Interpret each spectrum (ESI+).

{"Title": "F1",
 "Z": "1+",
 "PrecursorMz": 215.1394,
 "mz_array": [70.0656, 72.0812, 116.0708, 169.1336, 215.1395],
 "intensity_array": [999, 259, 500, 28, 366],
 "ann": ["C4H8N+ loss of C6H11NO3", "C4H10N+ loss of C6H9NO3", "C5H10NO2+ loss of C5H9NO", "", "precursor"]}
Call: C10H19N2O3+; most likely C10H18N2O3 as [M+H]+. No structure assigned. Retention 0.9 min.
Structure candidates for C10H18N2O3 [M+H]+, most likely first: 11% H-Pro-Val-OH, CC(C)C(NC(=O)C1CCCN1)C(=O)O; 89% other

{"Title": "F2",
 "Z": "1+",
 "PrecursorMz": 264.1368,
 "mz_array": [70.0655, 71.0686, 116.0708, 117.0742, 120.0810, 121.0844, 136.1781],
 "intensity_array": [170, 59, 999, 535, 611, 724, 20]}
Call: Low-mass fragments fit 120.0810 C8H10N+, 116.0708 C5H10NO2+, 70.0655 C4H8N+. Commonly read as 120.0810 (phenylalanine immonium), 70.0655 (proline immonium), though other structures fit. Formula: undetermined. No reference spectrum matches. Retention 1.6 min.

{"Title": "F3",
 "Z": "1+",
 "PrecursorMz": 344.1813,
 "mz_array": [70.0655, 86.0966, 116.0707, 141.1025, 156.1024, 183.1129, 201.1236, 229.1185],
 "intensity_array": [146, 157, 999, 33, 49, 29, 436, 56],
 "ann": ["C4H8N+", "C5H12N+", "C5H10NO2+", "", "C8H14NO2+ loss of C7H12N2O4", "", "C9H17N2O3+ loss of C6H9NO3", "C10H17N2O4+ loss of C5H9NO2"]}
Call: Tentatively Asp-Ile-Pro, CCC(C)C(NC(=O)C(N)CC(=O)O)C(=O)N1CCCC1C(=O)O or a related isomer (C15H25N3O6, [M+H]+). Class: Carboxylic acids and derivatives. Retention 1.9 min.
Structure candidates for C15H25N3O6 [M+H]+, most likely first: 58% Asp-Ile-Pro, CCC(C)C(NC(=O)C(N)CC(=O)O)C(=O)N1CCCC1C(=O)O; 5% Asp-Leu-Pro, CC(C)CC(NC(=O)C(N)CC(=O)O)C(=O)N1CCCC1C(=O)O; 37% other

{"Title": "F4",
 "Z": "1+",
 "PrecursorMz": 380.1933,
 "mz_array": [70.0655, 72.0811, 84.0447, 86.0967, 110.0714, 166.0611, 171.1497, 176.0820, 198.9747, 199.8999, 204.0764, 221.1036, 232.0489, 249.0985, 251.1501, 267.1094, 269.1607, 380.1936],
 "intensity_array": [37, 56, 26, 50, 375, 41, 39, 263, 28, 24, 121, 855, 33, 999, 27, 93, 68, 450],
 "ann": ["", "C4H10N+", "", "C5H12N+", "C5H8N3+", "C7H8N3O2+", "", "C9H10N3O+", "", "", "C10H10N3O2+ loss of C7H16N2O3", "C10H13N4O2+ loss of C7H13NO3", "", "C11H13N4O3+ loss of C6H13NO2", "", "C11H15N4O4+ loss of C6H11NO", "C12H21N4O3+ loss of C5H5NO2", "precursor"]}
Call: C17H26N5O5+; most likely C17H25N5O5 as [M+H]+. No structure assigned. Retention 1.9 min.

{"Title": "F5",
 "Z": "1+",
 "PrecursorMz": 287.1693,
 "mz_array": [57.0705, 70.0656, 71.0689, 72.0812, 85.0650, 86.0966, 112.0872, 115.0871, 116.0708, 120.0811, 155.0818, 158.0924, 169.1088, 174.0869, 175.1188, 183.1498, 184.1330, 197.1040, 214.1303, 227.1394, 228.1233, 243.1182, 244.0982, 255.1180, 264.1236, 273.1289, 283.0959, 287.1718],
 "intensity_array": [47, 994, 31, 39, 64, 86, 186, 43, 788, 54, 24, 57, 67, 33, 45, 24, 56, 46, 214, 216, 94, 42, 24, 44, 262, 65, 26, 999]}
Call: Low-mass fragments fit 158.0924 C6H12N3O2+, 116.0708 C5H10NO2+, 86.0966 C5H12N+, 85.0650 C5H9O+, 70.0656 C4H8N+. Commonly read as 70.0656 (proline immonium), though other structures fit. Formula: undetermined. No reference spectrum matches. Retention 3.3 min.

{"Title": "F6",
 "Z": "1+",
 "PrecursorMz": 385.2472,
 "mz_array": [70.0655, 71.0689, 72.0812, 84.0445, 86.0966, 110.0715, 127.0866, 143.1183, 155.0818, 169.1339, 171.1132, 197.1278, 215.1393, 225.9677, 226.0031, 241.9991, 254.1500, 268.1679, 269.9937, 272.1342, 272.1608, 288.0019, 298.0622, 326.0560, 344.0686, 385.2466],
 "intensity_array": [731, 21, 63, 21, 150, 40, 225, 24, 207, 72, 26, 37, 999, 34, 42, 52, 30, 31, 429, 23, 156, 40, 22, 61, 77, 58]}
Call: Low-mass fragments fit 169.1339 C9H17N2O+, 155.0818 C7H11N2O2+, 127.0866 C6H11N2O+, 86.0966 C5H12N+, 72.0812 C4H10N+, 70.0655 C4H8N+. Commonly read as 70.0655 (proline immonium), though other structures fit. Formula: undetermined. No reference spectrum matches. Retention 3.3 min.

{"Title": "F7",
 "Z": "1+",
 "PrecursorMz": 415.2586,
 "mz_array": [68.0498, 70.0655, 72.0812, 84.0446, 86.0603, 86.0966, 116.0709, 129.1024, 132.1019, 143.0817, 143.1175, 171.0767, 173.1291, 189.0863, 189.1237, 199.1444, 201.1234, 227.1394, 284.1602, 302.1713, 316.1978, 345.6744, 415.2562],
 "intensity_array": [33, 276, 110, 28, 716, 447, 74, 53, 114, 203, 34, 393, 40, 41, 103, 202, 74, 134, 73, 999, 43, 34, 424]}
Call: Low-mass fragments fit 171.0767 C7H11N2O3+, 143.0817 C6H11N2O2+, 132.1019 C6H14NO2+, 129.1024 C6H13N2O+, 116.0709 C5H10NO2+, 86.0966 C5H12N+, 86.0603 C4H8NO+, 72.0812 C4H10N+, 70.0655 C4H8N+. Commonly read as 86.0966 (leucine or isoleucine immonium), 70.0655 (proline immonium), though other structures fit. Formula: undetermined. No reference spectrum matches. Retention 4.2 min.

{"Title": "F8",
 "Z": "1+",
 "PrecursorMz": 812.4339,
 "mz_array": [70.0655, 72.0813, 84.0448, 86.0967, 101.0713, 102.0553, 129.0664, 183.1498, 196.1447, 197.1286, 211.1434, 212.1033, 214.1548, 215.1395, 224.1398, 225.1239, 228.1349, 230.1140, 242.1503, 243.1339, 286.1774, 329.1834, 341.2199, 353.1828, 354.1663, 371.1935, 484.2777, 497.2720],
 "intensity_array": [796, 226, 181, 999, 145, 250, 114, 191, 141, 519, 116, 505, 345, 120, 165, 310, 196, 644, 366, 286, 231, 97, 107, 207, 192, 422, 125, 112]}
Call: Low-mass fragments fit 129.0664 C5H9N2O2+, 102.0553 C4H8NO2+, 101.0713 C4H9N2O+, 86.0967 C5H12N+, 84.0448 C4H6NO+, 72.0813 C4H10N+, 70.0655 C4H8N+. Commonly read as 86.0967 (leucine or isoleucine immonium), 84.0448 (glutamate or glutamine fragment), 70.0655 (proline immonium), though other structures fit. Formula: undetermined. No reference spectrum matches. Retention 4.7 min.

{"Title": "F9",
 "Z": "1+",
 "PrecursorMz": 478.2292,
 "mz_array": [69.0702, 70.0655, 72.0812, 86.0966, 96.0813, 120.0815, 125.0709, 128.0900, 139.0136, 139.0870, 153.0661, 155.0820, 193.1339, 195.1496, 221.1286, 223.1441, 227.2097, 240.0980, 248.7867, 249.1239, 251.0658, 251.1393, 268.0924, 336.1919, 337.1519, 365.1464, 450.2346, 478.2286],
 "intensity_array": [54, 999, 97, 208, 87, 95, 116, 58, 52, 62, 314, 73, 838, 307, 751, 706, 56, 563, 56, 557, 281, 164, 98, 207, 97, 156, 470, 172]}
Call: Neutral losses: CO to 450.2346. Low-mass fragments fit 155.0820 C7H11N2O2+, 153.0661 C7H9N2O2+, 139.0870 C7H11N2O+, 139.0136 C5H3N2O3+, 125.0709 C6H9N2O+, 96.0813 C6H10N+, 86.0966 C5H12N+, 72.0812 C4H10N+, 70.0655 C4H8N+, 69.0702 C5H9+. Commonly read as 86.0966 (leucine or isoleucine immonium), 70.0655 (proline immonium), though other structures fit. Formula: undetermined. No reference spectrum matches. Retention 5.3 min.

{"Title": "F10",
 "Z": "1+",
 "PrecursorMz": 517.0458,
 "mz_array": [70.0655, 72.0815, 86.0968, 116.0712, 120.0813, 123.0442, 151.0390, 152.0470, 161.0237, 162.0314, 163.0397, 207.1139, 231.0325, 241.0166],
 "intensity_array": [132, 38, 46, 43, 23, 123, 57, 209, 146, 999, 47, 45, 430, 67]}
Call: Low-mass fragments fit 123.0442 C7H7O2+, 70.0655 C4H8N+. Formula: undetermined. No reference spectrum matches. Retention 5.6 min.

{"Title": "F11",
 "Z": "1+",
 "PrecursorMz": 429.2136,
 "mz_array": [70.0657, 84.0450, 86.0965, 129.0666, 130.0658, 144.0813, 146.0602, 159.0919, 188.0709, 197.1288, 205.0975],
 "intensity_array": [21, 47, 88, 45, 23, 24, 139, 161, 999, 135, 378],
 "ann": ["", "C4H6NO+", "C5H12N+", "C5H9N2O2+", "", "", "C9H8NO+", "C10H11N2+", "C11H10NO2+", "C10H17N2O2+", "C11H13N2O2+"]}
Call: C22H29N4O5+; most likely C22H28N4O5 as [M+H]+. No structure assigned. Retention 6.5 min.
Structure candidates for C22H28N4O5 [M+H]+, most likely first: 14% CCC(C)C(NC(=O)C1CCC(=O)N1)C(=O)NC(Cc1c[nH]c2ccccc12)C(=O)O (in silico); 86% other

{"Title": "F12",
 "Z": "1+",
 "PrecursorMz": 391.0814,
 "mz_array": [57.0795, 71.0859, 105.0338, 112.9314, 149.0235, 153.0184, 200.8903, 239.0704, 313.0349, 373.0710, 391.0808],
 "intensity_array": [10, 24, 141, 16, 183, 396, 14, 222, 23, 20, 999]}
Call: Candidate ion formulas, none certain: C22H15O7+ 0.71; C14H19N2O9S+ 0.28. Assuming C22H15O7+: fragment formulas: 373.0710 C22H13O6+, 313.0349 C16H9O7+, 239.0704 C15H11O3+, 153.0184 C7H5O4+, 149.0235 C8H5O3+, 105.0338 C7H5O+. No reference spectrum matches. Retention 8.3 min.

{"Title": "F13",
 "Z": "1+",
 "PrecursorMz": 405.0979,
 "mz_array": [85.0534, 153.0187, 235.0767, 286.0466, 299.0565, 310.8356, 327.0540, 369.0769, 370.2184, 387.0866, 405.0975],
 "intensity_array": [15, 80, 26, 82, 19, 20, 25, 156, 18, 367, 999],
 "ann": ["", "C7H5O4+", "C16H11O2+ loss of C7H6O5", "", "", "", "", "C23H13O5+ loss of 2 H2O", "", "C23H15O6+ loss of H2O", "precursor"]}
Call: C23H17O7+; most likely C23H16O7 as [M+H]+. No structure assigned. Retention 8.5 min.

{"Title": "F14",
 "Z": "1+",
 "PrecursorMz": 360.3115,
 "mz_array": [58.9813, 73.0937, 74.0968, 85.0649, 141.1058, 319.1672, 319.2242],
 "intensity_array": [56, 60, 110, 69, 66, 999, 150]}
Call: Low-mass fragments fit 85.0649 C5H9O+, 74.0968 C4H12N+. Formula: undetermined. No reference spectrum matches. Retention 11.3 min.

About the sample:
Sample origin: Bacteroides thetaiotaomicron
Acquired on: Q Exactive
Preparation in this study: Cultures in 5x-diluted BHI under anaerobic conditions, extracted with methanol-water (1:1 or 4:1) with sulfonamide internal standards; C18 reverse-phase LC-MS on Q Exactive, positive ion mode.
Sample: extract: methanol-water (1:1); medium: diluted BHI (5x) with added chemical compounds; method: C18 reverse phase, positive mode, Q Exactive; time: 120 h; setting: anaerobic culture
Title: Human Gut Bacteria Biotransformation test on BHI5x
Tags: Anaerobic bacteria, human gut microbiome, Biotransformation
